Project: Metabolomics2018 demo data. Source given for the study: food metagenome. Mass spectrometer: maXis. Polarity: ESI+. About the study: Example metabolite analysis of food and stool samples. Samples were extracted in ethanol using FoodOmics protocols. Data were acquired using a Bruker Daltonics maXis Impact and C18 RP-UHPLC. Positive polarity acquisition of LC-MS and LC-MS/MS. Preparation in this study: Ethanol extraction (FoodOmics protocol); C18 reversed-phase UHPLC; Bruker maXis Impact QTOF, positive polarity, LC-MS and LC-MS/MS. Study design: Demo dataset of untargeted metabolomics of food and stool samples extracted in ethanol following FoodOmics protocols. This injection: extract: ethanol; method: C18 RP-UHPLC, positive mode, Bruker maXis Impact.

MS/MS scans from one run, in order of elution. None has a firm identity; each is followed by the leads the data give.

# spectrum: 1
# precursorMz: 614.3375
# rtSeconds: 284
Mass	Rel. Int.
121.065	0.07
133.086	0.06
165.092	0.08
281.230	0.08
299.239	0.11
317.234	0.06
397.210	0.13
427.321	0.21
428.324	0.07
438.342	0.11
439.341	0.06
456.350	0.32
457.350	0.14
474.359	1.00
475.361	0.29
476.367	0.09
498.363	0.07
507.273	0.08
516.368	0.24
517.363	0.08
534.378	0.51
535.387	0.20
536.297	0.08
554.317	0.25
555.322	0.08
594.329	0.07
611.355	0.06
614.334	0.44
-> Mass differences fit C2H4O2 to 554.317. Fragments with one fitting formula: 165.092 C10H13O2+, 133.086 C6H13O3+. No formula scored well. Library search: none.

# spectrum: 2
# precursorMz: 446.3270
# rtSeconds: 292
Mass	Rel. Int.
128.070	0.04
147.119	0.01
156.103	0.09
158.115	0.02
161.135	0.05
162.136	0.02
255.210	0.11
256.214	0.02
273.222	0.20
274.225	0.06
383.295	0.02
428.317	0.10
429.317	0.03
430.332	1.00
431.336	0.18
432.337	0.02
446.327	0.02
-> Ion formula C27H44NO4+; adduct and structure open.

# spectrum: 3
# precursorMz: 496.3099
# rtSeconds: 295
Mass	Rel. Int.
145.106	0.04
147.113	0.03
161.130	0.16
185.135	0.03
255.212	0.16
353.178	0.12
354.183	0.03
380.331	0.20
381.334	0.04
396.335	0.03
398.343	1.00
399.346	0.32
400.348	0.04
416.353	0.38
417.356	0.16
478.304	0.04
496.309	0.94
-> Mass differences fit SO3 to 416.353. Assigned ions: 416.353 C27H46NO2+, 398.343 C27H44NO+, 353.178 C19H29O4S+, 255.212 C19H27+. Tentative composition C27H46NO5S+. (p = 0.52)

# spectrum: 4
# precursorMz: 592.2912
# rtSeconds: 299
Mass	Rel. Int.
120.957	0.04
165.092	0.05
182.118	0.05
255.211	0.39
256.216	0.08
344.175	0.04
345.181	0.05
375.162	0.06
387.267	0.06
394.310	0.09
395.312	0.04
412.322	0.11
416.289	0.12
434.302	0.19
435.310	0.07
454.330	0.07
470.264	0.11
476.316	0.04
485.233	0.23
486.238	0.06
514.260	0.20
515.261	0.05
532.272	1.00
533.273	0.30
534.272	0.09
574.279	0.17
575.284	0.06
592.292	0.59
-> Mass differences fit H2O to 574.279, C2H4O2 to 532.272. Main product ions: 514.260 C27H41NNaO5S+, 485.233 C26H38NaO5S+, 255.211 C19H27+. Likely formula C29H47NO8S ([M+Na]+, ion C29H47NNaO8S+). (p = 0.84)

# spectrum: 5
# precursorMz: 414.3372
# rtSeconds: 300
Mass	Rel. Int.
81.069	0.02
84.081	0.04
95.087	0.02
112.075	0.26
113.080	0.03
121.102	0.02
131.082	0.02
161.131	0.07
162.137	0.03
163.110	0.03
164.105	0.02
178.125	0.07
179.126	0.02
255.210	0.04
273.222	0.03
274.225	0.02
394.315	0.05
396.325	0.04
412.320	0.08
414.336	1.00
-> Tentative composition C27H44NO2+. This scan alone may not settle the call.

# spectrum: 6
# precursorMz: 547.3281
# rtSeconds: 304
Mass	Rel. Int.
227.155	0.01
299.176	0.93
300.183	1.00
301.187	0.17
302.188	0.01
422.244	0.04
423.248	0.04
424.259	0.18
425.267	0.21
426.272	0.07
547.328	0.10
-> Fragments: 424.259 C25H34N3O3+, 299.176 C18H23N2O2+. Likely formula C32H42N4O4 ([M+H]+, ion C32H43N4O4+). (p = 0.80)

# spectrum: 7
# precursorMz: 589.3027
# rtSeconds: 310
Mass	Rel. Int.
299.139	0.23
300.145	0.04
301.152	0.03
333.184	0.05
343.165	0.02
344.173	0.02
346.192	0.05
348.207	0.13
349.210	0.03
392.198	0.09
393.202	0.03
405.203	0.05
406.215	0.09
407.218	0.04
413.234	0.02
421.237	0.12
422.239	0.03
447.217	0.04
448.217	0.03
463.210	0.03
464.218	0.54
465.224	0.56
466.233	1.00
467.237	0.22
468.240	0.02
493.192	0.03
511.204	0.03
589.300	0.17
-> Fragments: 466.233 C26H32N3O5+, 464.218 C26H30N3O5+. Likely formula C33H40N4O6 ([M+H]+, ion C33H41N4O6+). Class: Tetrapyrroles and derivatives. (p = 0.86).
Ranked candidates for C33H40N4O6 [M+H]+: 0.13 CC=C1C(=CC2=NC(=Cc3[nH]c(CC4NC(=O)C(CC)=C4C)c(C)c3CCC(=O)O)C(CCC(=O)O)=C2C)NC(=O)C1C (in silico); 0.87 not listed

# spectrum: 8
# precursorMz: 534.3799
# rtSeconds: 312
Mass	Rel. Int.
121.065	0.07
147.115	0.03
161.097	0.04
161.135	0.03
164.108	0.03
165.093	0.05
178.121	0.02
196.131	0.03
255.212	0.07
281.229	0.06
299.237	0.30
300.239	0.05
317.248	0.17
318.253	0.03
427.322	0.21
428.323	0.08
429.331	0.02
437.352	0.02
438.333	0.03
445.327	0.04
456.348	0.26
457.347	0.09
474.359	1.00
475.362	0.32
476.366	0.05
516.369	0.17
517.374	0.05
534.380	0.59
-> Mass differences fit H2O to 516.369, C2H4O2 to 474.359. Fragment formulas: 474.359 C29H48NO4+, 299.237 C21H31O+. Likely formula C31H51NO6 ([M+H]+, ion C31H52NO6+). (p = 0.73)

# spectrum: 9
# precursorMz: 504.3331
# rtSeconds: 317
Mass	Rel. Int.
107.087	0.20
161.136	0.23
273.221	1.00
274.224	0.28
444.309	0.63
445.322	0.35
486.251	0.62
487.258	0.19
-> Tentative composition C29H46NO6+.

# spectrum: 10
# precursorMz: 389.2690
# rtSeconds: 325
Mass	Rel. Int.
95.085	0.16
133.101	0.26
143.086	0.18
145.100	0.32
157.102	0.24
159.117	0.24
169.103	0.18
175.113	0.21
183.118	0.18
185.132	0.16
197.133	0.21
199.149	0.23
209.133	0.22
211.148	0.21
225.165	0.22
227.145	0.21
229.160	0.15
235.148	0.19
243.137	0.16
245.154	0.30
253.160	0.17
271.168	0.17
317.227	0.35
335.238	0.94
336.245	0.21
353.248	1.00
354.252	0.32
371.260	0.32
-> Mass differences fit 2 H2O to 353.248, 3 H2O to 335.238. Fragments: 353.248 C24H33O2+, 335.238 C24H31O+. Likely 7-Ketodeoxycholic acid, CC(CCC(=O)O)C1CCC2C3C(=O)CC4CC(O)CCC4(C)C3CC(O)C12C (C24H38O5, [M+H-H2O]+). Class: Steroids and steroid derivatives. (p = 0.73).
Ranked candidates: 0.73 7-Ketodeoxycholic acid, CC(CCC(=O)O)C1CCC2C3C(=O)CC4CC(O)CCC4(C)C3CC(O)C12C as [M+H-H2O]+; 0.04 9(11),(5beta)-Cholenic acid-3alpha-ol-12-one, CC(CCC(=O)O)C1CCC2C3CCC4CC(O)CCC4(C)C3=CC(=O)C12C as [M+H]+; 0.23 not listed

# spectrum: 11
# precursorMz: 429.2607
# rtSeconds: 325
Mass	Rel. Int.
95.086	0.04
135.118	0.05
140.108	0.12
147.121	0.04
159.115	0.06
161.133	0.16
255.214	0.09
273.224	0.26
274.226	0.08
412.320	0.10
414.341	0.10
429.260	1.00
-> Ion formula C24H38NaO5+; adduct and structure open. This ion alone may not settle the call.

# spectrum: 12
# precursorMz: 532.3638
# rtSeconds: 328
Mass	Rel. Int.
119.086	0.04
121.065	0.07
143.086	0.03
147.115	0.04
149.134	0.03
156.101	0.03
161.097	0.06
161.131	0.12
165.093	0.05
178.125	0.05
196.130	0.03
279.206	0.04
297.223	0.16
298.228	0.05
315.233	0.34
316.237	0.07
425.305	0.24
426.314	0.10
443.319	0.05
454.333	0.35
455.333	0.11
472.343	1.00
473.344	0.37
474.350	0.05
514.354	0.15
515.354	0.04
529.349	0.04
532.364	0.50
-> Mass differences fit H2O to 514.354, C2H4O2 to 472.343. Fragment formulas: 472.343 C29H46NO4+, 454.333 C29H44NO3+, 315.233 C21H31O2+. Tentative composition C31H50NO6+. (p = 0.66)

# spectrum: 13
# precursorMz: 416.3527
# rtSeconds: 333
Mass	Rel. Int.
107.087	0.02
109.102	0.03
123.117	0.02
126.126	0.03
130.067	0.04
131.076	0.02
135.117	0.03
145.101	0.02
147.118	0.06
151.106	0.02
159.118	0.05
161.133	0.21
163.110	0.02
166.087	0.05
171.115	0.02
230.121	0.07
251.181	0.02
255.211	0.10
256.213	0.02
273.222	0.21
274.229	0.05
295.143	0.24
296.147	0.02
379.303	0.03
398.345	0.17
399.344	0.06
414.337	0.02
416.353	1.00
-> Main product ions: 273.222 C19H29O+, 255.211 C19H27+, 161.133 C12H17+, 147.118 C11H15+. Ion formula C27H46NO2+; adduct and structure open. (p = 1.00)

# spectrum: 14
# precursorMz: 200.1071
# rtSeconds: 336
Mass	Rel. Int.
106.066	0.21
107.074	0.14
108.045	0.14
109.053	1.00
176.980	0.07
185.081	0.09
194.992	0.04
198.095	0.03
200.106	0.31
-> Peaks explained: 108.045 C6H6NO+, 106.066 C7H8N+. [M+H]+ of C13H13NO; a weak lead is 3-(4-methylanilino)phenol, Cc1ccc(Nc2cccc(O)c2)cc1 or something close to it. Class: Benzene and substituted derivatives. (p = 0.50)

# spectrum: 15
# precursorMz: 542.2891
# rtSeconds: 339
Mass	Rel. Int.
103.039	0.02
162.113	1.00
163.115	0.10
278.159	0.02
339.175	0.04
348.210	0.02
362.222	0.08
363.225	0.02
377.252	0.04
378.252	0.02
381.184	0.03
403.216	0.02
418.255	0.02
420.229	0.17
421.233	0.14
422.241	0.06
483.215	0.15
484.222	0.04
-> Mass differences fit C3H9N to 483.215. Fragments with one fitting formula: 162.113 C7H16NO3+. No formula scored well. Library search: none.
